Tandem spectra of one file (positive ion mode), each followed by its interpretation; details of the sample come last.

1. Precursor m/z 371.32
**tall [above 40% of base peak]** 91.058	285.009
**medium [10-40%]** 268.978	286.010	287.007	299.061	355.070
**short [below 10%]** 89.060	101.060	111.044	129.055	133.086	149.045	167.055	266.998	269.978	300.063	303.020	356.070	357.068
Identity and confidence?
Reads as siloxane background ion. Retention 1065 s.

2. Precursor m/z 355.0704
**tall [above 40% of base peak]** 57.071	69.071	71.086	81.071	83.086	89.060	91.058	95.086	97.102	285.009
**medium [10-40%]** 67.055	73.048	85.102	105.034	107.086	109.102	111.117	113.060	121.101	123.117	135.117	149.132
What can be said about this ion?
Low-mass fragments fit 97.102 C7H13+, 95.086 C7H11+, 83.086 C6H11+, 69.071 C5H9+, 57.071 C4H9+. Retention 1065 s.

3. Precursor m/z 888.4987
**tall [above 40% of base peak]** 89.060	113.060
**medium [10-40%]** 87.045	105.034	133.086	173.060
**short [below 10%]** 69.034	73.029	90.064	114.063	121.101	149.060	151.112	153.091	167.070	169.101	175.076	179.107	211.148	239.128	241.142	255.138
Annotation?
Low-mass fragments fit 113.060 C6H9O2+, 89.060 C4H9O2+, 87.045 C4H7O2+, 73.029 C3H5O2+, 69.034 C4H5O+. Commonly read as 89.060 (polyethylene glycol unit), though other structures fit. Retention 1059 s.

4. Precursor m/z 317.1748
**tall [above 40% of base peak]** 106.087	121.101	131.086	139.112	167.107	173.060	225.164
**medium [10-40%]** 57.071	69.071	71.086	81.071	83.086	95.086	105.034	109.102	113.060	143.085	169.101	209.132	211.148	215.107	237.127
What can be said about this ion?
Low-mass fragments fit 131.086 C10H11+, 121.101 C9H13+, 113.060 C6H9O2+, 106.087 C4H12NO2+, 57.071 C4H9+. Retention 1066 s.

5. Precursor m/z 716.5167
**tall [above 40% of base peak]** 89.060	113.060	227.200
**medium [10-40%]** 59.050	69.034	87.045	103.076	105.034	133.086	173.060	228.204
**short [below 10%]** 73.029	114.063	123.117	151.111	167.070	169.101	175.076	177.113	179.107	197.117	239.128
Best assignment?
Low-mass fragments fit 113.060 C6H9O2+, 103.076 C5H11O2+, 89.060 C4H9O2+, 69.034 C4H5O+, 59.050 C3H7O+. Commonly read as 89.060 (polyethylene glycol unit), though other structures fit. Retention 1067 s.

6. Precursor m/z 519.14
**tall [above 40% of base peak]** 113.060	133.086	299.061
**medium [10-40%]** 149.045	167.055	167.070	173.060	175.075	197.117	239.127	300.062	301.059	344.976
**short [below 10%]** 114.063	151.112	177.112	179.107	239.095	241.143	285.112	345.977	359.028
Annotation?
Reads as metal adduct ion. A better scan would help confirm this. Retention 1055 s.

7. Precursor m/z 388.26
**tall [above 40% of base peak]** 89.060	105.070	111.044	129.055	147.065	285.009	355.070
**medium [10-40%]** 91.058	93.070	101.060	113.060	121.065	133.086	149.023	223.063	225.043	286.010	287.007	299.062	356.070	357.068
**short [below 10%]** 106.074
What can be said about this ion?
Low-mass fragments fit 121.065 C8H9O+, 111.044 C6H7O2+, 105.070 C8H9+, 101.060 C5H9O2+, 89.060 C4H9O2+. Commonly read as 89.060 (polyethylene glycol unit), though other structures fit. Retention 1050 s.

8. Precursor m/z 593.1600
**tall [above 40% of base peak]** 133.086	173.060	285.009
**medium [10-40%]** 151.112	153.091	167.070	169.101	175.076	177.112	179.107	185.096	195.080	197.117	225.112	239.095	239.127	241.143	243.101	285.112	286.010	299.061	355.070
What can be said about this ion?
No annotation. Retention 1055 s.

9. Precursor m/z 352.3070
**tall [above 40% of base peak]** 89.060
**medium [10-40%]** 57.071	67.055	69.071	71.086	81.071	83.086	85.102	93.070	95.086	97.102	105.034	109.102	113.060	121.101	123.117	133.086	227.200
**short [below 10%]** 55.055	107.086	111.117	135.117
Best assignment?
Low-mass fragments fit 95.086 C7H11+, 89.060 C4H9O2+, 81.071 C6H9+, 71.086 C5H11+, 57.071 C4H9+. Commonly read as 89.060 (polyethylene glycol unit), though other structures fit. Retention 1057 s.

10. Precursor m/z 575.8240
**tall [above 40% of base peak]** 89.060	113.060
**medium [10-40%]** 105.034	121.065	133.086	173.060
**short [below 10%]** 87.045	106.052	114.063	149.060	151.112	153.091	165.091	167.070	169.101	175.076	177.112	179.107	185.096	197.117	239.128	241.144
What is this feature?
Low-mass fragments fit 121.065 C8H9O+, 113.060 C6H9O2+, 89.060 C4H9O2+, 87.045 C4H7O2+. Commonly read as 89.060 (polyethylene glycol unit), though other structures fit. Retention 1069 s.

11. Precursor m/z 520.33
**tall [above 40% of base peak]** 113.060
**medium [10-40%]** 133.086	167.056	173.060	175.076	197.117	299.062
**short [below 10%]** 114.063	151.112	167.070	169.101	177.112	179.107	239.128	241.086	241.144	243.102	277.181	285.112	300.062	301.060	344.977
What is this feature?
Reads as siloxane background ion. A better scan would help confirm this. Retention 1060 s.

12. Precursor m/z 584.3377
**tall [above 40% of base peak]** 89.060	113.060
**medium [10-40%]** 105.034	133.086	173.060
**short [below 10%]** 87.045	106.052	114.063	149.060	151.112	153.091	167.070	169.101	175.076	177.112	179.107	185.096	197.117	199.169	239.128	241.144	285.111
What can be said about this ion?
Low-mass fragments fit 113.060 C6H9O2+, 89.060 C4H9O2+, 87.045 C4H7O2+. Commonly read as 89.060 (polyethylene glycol unit), though other structures fit. Retention 1067 s.

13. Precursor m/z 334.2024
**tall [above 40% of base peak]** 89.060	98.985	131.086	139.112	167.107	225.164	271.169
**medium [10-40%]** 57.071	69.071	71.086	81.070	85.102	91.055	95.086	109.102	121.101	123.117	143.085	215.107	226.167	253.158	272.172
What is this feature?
Low-mass fragments fit 131.086 C10H11+, 121.101 C9H13+, 95.086 C7H11+, 89.060 C4H9O2+, 81.070 C6H9+. Commonly read as 89.060 (polyethylene glycol unit), though other structures fit. Retention 1070 s.

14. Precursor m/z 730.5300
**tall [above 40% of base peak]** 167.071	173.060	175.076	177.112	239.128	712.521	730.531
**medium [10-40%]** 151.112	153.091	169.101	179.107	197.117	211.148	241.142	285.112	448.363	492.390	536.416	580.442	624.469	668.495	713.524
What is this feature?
Low-mass fragments fit 169.101 C13H13+. Retention 1053 s.

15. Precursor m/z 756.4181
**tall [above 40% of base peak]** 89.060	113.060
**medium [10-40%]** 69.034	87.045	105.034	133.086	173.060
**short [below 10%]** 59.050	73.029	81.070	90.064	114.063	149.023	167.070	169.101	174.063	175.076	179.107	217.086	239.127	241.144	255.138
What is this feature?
Low-mass fragments fit 113.060 C6H9O2+, 89.060 C4H9O2+, 87.045 C4H7O2+, 73.029 C3H5O2+, 69.034 C4H5O+. Commonly read as 89.060 (polyethylene glycol unit), though other structures fit. Retention 1051 s.

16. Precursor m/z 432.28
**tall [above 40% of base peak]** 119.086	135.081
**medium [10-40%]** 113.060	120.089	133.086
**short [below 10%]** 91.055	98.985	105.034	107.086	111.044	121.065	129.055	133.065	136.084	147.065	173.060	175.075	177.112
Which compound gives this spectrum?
Low-mass fragments fit 119.086 C9H11+, 113.060 C6H9O2+, 107.086 C8H11+. Retention 1057 s.

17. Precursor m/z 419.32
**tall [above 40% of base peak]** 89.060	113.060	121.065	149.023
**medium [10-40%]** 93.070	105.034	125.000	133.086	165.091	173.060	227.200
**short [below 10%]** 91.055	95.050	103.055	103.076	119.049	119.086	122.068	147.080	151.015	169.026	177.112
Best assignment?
Low-mass fragments fit 121.065 C8H9O+, 113.060 C6H9O2+, 93.070 C7H9+, 91.055 C7H7+, 89.060 C4H9O2+. Commonly read as 89.060 (polyethylene glycol unit), though other structures fit. Retention 1053 s.

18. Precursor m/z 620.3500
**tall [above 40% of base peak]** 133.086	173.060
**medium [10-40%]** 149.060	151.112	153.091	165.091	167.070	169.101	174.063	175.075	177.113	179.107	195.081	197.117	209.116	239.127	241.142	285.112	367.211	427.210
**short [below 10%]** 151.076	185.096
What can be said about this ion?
Low-mass fragments fit 169.101 C13H13+. Retention 1064 s.

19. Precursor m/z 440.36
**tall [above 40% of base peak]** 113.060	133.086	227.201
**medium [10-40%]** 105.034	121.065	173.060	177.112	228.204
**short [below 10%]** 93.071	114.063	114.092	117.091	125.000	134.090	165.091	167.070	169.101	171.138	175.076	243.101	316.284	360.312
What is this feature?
Low-mass fragments fit 121.065 C8H9O+, 117.091 C6H13O2+, 114.092 C6H12NO+, 113.060 C6H9O2+, 93.071 C7H9+. Retention 1061 s.

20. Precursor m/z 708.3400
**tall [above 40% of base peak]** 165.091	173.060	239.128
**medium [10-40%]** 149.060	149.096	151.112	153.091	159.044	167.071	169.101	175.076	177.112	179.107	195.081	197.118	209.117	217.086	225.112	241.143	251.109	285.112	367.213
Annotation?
Low-mass fragments fit 169.101 C13H13+. Retention 1050 s.

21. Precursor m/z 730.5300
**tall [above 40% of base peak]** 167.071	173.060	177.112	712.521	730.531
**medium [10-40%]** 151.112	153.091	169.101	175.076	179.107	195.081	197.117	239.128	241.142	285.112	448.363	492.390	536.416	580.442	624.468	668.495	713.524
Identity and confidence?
Low-mass fragments fit 169.101 C13H13+. Retention 1077 s.

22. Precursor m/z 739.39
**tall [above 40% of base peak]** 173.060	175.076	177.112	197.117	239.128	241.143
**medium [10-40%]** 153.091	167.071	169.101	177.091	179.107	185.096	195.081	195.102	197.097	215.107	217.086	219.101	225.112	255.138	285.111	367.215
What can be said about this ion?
Low-mass fragments fit 169.101 C13H13+. Retention 1071 s.

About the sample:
Organism: Theonella swinhoei
Acquired on: Q Exactive
Preparation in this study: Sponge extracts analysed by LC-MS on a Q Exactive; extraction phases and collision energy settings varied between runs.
Data set: Theonella swinhoei (white chemotype)
